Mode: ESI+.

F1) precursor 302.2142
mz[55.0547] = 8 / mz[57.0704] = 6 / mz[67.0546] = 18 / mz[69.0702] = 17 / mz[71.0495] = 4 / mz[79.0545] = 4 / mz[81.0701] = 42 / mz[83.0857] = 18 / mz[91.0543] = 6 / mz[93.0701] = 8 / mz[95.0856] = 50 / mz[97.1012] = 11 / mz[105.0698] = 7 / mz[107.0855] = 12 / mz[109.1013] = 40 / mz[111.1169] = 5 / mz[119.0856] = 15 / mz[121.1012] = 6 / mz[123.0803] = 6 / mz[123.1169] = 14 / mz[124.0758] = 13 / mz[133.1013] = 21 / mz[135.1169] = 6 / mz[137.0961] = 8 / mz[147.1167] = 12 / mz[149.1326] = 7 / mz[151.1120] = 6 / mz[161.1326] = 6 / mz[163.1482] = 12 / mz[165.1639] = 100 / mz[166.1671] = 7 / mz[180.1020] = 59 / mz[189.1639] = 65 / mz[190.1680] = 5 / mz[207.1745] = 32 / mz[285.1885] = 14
Best ion formula, uncertain: C16H32NO2S+. A better scan would help confirm this. Observed at 5.1 min.
Fragment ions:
- 285.1885 C16H29O2S+ (loss of NH3)
- 207.1745 C14H23O+ (loss of C2H9NOS)
- 189.1639 C14H21+
- 165.1639 C12H21+
- 163.1482 C12H19+
- 161.1326 C12H17+
- 151.1120 C10H15O+
- 149.1326 C11H17+
- 147.1167 C11H15+
- 137.0961 C9H13O+
- 135.1169 C10H15+
- 133.1013 C10H13+
- 124.0758 C7H10NO+
- 123.1169 C9H15+
- 123.0803 C8H11O+
- 121.1012 C9H13+
- 119.0856 C9H11+
- 111.1169 C8H15+
- 109.1013 C8H13+
- 107.0855 C8H11+
- 105.0698 C8H9+
- 97.1012 C7H13+
- 95.0856 C7H11+
- 93.0701 C7H9+
- 91.0543 C7H7+
- 83.0857 C6H11+
- 81.0701 C6H9+
- 79.0545 C6H7+
- 69.0702 C5H9+
- 67.0546 C5H7+
- 57.0704 C4H9+
- 55.0547 C4H7+

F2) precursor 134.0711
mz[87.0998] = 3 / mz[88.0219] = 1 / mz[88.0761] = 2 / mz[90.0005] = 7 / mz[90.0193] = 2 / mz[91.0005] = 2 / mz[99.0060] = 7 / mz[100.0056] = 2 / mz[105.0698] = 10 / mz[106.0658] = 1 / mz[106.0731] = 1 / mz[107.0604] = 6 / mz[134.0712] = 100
Composition C7H8N3+; not identified further. A better scan would help confirm this. Observed at 5.2 min.

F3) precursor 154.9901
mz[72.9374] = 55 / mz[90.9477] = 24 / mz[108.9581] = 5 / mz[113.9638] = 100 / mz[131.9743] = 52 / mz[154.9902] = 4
Reads as inorganic or metal-containing ion. Observed at 5.2 min.
